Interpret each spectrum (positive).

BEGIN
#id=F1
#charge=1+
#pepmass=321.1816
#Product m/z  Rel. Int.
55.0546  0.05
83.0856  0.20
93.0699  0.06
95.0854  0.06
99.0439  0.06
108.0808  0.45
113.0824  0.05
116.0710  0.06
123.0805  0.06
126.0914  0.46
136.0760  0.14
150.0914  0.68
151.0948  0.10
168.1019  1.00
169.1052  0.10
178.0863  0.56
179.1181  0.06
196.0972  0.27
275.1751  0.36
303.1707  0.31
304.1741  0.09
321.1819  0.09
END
Likely formula C17H24N2O4 ([M+H]+, ion C17H25N2O4+). Confidence 0.90. It comes off at 200 s.
Fragment ions: 55.0546: C4H7+; 83.0856: C6H11+; 93.0699: C7H9+; 95.0854: C7H11+; 99.0439: C5H7O2+; 108.0808: C7H10N+; 116.0710: C5H10NO2+; 123.0805: C8H11O+; 126.0914: C7H12NO+; 136.0760: C8H10NO+; 150.0914: C9H12NO+; 168.1019: C9H14NO2+; 178.0863: C10H12NO2+; 179.1181: C10H15N2O+; 196.0972: C10H14NO3+; 275.1751: C16H23N2O2+ (loss of CH2O2); 303.1707: C17H23N2O3+ (loss of H2O); 321.1819: C17H25N2O4+ (precursor)

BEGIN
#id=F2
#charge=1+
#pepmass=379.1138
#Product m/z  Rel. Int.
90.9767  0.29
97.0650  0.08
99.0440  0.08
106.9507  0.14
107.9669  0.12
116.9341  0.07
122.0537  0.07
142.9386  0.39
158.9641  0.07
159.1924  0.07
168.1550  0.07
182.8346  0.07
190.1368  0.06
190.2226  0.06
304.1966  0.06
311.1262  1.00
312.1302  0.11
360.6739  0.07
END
Small ions: 99.0440 C5H7O2+, 97.0650 C6H9O+. No formula scored well. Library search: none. It comes off at 310 s.

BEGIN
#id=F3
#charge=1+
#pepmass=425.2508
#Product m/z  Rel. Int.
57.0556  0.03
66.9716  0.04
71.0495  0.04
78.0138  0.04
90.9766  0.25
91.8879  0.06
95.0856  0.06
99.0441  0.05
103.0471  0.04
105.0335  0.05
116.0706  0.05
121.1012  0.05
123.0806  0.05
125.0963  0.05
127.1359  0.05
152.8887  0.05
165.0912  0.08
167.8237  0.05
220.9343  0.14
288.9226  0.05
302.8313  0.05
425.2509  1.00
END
Small ions: 165.0912 C10H13O2+, 125.0963 C8H13O+, 123.0806 C8H11O+, 121.1012 C9H13+, 116.0706 C5H10NO2+, 99.0441 C5H7O2+, 95.0856 C7H11+, 71.0495 C4H7O+. No formula scored well. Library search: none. It comes off at 212 s.

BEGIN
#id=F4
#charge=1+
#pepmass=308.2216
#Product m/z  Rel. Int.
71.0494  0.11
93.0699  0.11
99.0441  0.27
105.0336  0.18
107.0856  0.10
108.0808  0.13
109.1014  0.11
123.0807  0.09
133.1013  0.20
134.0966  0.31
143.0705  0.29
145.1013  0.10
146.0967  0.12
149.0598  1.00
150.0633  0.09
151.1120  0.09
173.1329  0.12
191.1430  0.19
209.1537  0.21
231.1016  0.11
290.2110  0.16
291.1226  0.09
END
Ion formula C18H30NO3+; adduct and structure open. This scan alone may not settle the call. Confidence 0.96. It comes off at 242 s.
Fragment ions: 71.0494: C4H7O+; 93.0699: C7H9+; 99.0441: C5H7O2+; 105.0336: C7H5O+; 107.0856: C8H11+; 108.0808: C7H10N+; 109.1014: C8H13+; 123.0807: C8H11O+; 133.1013: C10H13+; 134.0966: C9H12N+; 143.0705: C7H11O3+; 145.1013: C11H13+; 146.0967: C10H12N+; 149.0598: C9H9O2+; 151.1120: C10H15O+; 173.1329: C13H17+; 191.1430: C13H19O+; 209.1537: C13H21O2+ (loss of C5H9NO); 290.2110: C18H28NO2+ (loss of H2O)

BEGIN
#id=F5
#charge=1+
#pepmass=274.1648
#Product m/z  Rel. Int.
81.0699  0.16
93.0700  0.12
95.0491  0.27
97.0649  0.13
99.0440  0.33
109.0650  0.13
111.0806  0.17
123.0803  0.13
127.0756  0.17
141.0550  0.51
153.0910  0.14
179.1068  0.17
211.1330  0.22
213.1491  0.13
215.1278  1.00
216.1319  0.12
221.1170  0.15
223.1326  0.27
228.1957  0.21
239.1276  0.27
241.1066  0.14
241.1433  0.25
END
Likely formula C13H20O5 ([M+NH4]+, ion C13H24NO5+). Confidence 0.82. It comes off at 154 s.
Fragment ions: 81.0699: C6H9+; 93.0700: C7H9+; 95.0491: C6H7O+; 97.0649: C6H9O+; 99.0440: C5H7O2+; 109.0650: C7H9O+; 111.0806: C7H11O+; 123.0803: C8H11O+; 127.0756: C7H11O2+; 141.0550: C7H9O3+; 153.0910: C9H13O2+; 179.1068: C11H15O2+ (loss of C2H9NO3); 211.1330: C12H19O3+ (loss of CH5NO2); 213.1491: C12H21O3+ (loss of CH3NO2); 215.1278: C11H19O4+ (loss of C2H5NO); 221.1170: C13H17O3+ (loss of 2 H2O + NH3); 239.1276: C13H19O4+ (loss of H2O + NH3)

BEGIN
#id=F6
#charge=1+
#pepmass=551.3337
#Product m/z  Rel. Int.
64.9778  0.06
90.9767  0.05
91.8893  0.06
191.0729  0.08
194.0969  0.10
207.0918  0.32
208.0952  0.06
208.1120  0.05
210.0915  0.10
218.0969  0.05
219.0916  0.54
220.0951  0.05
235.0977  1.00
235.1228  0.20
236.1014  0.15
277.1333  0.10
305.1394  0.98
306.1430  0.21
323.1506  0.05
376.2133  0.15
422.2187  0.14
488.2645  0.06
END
No formula scored well. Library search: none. It comes off at 304 s.

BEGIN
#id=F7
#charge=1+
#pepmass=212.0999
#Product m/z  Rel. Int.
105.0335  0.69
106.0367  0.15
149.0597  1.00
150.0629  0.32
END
Likely 2-(2-Hydroxyethoxy)ethyl benzoate, O=C(OCCOCCO)c1ccccc1 (C11H14O4, [M+H]+). Likely class: Benzene and substituted derivatives. What was isolated is the M+1 isotope of that ion. Confidence 0.71. It comes off at 193 s.

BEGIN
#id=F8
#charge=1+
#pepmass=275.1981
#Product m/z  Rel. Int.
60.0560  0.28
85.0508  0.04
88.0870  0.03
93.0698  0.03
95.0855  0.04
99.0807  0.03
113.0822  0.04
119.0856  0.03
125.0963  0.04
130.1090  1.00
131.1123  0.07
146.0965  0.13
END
No formula scored well. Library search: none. It comes off at 207 s.

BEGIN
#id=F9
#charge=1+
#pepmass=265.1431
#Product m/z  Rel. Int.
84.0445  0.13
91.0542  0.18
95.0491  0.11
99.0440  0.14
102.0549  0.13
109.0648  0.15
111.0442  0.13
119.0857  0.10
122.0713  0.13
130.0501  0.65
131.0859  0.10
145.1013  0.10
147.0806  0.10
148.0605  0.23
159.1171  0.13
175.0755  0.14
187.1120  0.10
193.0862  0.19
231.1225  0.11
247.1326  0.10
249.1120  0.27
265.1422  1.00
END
Neutral losses: H2O to 247.1326, C6H10O4 to 119.0857. Small ions: 159.1171 C12H15+, 145.1013 C11H13+, 131.0859 C10H11+, 122.0713 C6H8N3+, 119.0857 C9H11+, 111.0442 C6H7O2+, 109.0648 C7H9O+, 102.0549 C4H8NO2+, 99.0440 C5H7O2+, 95.0491 C6H7O+, 91.0542 C7H7+, 84.0445 C4H6NO+. No formula scored well. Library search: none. It comes off at 148 s.

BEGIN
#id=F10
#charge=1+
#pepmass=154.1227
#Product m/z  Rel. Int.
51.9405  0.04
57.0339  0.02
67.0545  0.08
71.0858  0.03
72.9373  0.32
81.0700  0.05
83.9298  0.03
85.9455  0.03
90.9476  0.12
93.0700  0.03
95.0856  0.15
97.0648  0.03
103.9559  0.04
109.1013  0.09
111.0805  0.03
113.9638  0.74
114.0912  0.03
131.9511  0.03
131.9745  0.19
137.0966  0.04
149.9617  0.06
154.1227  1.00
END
Reads as inorganic or metal-containing ion. Confidence 0.80. It comes off at 227 s.

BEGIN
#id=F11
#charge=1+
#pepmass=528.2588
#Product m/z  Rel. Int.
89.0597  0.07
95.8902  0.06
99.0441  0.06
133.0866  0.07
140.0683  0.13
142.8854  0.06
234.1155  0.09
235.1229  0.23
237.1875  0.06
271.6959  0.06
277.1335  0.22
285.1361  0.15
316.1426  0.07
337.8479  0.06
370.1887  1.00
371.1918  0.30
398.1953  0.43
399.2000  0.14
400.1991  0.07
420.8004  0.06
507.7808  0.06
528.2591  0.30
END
Small ions: 99.0441 C5H7O2+, 89.0597 C4H9O2+. No formula scored well. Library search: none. It comes off at 284 s.

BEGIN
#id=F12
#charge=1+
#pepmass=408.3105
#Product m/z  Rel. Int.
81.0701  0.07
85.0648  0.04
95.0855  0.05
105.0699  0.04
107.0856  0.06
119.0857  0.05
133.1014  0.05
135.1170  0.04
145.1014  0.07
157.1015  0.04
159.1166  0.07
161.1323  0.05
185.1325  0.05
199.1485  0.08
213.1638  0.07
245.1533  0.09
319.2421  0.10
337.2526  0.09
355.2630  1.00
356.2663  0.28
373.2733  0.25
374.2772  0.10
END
[M+NH4]+ of C24H38O4; a weak lead is 7alpha-hydroxy-3-oxo-5beta-cholan-24-oate, CC(CCC(=O)O)C1CCC2C3C(O)CC4CC(=O)CCC4(C)C3CCC12C or something close to it. Likely class: Steroids and steroid derivatives. Confidence 0.66. It comes off at 258 s.
Fragment ions: 81.0701: C6H9+; 85.0648: C5H9O+; 95.0855: C7H11+; 105.0699: C8H9+; 107.0856: C8H11+; 119.0857: C9H11+; 133.1014: C10H13+; 135.1170: C10H15+; 145.1014: C11H13+; 157.1015: C12H13+; 159.1166: C12H15+; 161.1323: C12H17+; 185.1325: C14H17+; 199.1485: C15H19+; 213.1638: C16H21+; 319.2421: C24H31+ (loss of H11NO4); 337.2526: C24H33O+ (loss of H9NO3); 355.2630: C24H35O2+ (loss of 2 H2O + NH3); 373.2733: C24H37O3+ (loss of H2O + NH3)
Candidates for C24H38O4 [M+NH4]+, with the chance of each: Apocholic acid, CC(CCC(=O)O)C1CCC2=C3CCC4CC(O)CCC4(C)C3CC(O)C21C, p=30%; 7alpha-hydroxy-3-oxo-5beta-cholan-24-oate, CC(CCC(=O)O)C1CCC2C3C(O)CC4CC(=O)CCC4(C)C3CCC12C, p=12%; other, p=58%

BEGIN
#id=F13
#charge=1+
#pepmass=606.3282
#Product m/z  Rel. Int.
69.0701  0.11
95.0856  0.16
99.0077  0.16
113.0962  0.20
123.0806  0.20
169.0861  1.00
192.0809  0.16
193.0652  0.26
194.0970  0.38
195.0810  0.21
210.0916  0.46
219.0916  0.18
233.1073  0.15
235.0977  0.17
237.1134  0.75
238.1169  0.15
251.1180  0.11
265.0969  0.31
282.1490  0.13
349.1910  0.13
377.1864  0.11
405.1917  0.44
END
Small ions: 169.0861 C9H13O3+, 123.0806 C8H11O+, 113.0962 C7H13O+, 99.0077 C4H3O3+, 95.0856 C7H11+, 69.0701 C5H9+. No formula scored well. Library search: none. It comes off at 336 s.

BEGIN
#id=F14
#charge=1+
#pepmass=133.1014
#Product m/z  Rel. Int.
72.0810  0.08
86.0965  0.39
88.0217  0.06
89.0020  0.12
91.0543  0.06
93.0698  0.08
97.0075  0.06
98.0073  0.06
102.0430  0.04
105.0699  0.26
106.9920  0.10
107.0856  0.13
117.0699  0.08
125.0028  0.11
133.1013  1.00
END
Neutral losses: C2H4 to 105.0699, C3H6 to 91.0543. Small ions: 117.0699 C9H9+, 107.0856 C8H11+, 105.0699 C8H9+, 93.0698 C7H9+, 91.0543 C7H7+. No formula scored well. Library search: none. It comes off at 176 s.

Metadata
Organism or sample type: Homo sapiens
Mass spectrometer: Q Exactive
Material: stool
Method: positive mode, Q Exactive
Clinical group: schizophrenia
Project: Schizophrenia and aging study
